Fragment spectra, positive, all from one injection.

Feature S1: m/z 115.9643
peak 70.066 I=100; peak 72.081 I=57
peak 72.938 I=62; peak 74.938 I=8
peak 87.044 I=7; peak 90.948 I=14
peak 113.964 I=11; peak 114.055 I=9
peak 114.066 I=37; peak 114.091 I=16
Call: Formula: undetermined. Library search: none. Observed at 392 s.

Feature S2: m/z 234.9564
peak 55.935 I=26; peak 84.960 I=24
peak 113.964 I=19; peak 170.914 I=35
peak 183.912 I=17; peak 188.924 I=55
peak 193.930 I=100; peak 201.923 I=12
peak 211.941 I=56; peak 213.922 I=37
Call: Likely inorganic or metal-containing ion. Observed at 392 s.

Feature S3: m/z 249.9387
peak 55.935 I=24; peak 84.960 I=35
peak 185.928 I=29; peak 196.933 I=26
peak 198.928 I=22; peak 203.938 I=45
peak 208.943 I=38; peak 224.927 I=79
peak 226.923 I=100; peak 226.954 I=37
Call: Likely inorganic or metal-containing ion. Observed at 390 s.

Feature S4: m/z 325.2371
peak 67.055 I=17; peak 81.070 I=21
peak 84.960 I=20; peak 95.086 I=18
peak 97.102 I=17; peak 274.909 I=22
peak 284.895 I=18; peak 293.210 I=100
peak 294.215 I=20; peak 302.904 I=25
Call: Ion C19H33O4+, likely [M+H]+ of C19H32O4; structure open. Observed at 395 s.

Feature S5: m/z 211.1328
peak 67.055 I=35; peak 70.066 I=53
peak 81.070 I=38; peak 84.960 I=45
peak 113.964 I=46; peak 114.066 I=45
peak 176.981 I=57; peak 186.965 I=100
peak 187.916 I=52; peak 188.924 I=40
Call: By mass alone: 81.070 C6H9+. Formula: undetermined. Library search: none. Observed at 393 s.

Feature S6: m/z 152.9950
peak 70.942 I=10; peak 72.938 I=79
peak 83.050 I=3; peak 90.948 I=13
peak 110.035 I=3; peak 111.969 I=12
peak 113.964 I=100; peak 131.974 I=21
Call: Likely inorganic or metal-containing ion. Observed at 393 s.

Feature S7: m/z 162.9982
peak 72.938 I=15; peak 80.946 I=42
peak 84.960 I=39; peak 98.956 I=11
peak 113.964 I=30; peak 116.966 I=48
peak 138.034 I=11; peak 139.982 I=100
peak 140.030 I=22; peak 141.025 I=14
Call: Likely inorganic or metal-containing ion. Observed at 392 s.

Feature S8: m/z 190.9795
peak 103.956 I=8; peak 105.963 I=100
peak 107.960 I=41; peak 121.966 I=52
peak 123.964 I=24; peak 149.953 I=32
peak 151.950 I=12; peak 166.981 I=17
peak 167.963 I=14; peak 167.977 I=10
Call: Likely inorganic or metal-containing ion. Observed at 392 s.

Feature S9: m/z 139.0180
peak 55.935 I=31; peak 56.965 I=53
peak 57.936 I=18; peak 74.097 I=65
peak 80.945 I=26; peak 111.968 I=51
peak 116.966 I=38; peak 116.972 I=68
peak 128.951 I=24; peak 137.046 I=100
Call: Likely inorganic or metal-containing ion. A better scan would help confirm this. Observed at 394 s.

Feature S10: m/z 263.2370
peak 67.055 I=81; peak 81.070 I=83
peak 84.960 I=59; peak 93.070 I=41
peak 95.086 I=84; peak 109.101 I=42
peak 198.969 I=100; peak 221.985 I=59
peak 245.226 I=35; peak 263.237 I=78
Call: Ion formula C18H31O+; adduct and structure open. Observed at 397 s.
Peak formulas, by exact mass: m/z 263.237 precursor | m/z 245.226 C18H29+ | m/z 109.101 C8H13+ | m/z 95.086 C7H11+ | m/z 93.070 C7H9+ | m/z 81.070 C6H9+ | m/z 67.055 C5H7+

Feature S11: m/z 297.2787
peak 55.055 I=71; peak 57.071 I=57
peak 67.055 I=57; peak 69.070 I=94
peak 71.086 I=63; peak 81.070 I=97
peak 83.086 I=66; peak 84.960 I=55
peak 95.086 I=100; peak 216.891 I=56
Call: Tentatively the lipid FA 18:1 methyl ester (C19H36O2, [M+H]+). Observed at 393 s.
Peak formulas, by exact mass: m/z 95.086 C7H11+ | m/z 83.086 C6H11+ | m/z 81.070 C6H9+ | m/z 71.086 C5H11+ | m/z 69.070 C5H9+ | m/z 67.055 C5H7+ | m/z 57.071 C4H9+ | m/z 55.055 C4H7+

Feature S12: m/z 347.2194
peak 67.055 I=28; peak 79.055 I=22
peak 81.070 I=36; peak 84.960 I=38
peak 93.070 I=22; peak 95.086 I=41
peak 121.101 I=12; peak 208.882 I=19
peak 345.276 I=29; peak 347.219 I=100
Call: Tentative composition C19H32NaO4+. Observed at 397 s.
Peak formulas, by exact mass: m/z 347.219 precursor | m/z 121.101 C9H13+ | m/z 95.086 C7H11+ | m/z 93.070 C7H9+ | m/z 81.070 C6H9+ | m/z 79.055 C6H7+ | m/z 67.055 C5H7+

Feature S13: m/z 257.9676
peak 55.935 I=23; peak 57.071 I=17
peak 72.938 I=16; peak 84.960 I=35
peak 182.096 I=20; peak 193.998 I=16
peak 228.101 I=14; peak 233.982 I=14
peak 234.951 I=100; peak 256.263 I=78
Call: Formula: undetermined. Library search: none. Observed at 394 s.

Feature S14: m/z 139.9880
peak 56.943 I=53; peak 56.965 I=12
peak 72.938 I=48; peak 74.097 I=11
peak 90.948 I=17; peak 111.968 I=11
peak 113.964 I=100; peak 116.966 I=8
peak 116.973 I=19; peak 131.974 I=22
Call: Likely inorganic or metal-containing ion. Observed at 391 s.

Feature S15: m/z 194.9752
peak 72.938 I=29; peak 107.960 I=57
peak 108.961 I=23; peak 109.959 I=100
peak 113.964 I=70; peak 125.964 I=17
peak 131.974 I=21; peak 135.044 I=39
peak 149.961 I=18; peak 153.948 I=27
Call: Likely inorganic or metal-containing ion. Observed at 391 s.

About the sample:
Mass spectrometer: Q Exactive Plus
Study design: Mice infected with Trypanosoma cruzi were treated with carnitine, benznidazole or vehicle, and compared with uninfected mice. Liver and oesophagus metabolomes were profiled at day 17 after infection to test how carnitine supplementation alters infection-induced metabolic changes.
Run type: pooled QC
Method: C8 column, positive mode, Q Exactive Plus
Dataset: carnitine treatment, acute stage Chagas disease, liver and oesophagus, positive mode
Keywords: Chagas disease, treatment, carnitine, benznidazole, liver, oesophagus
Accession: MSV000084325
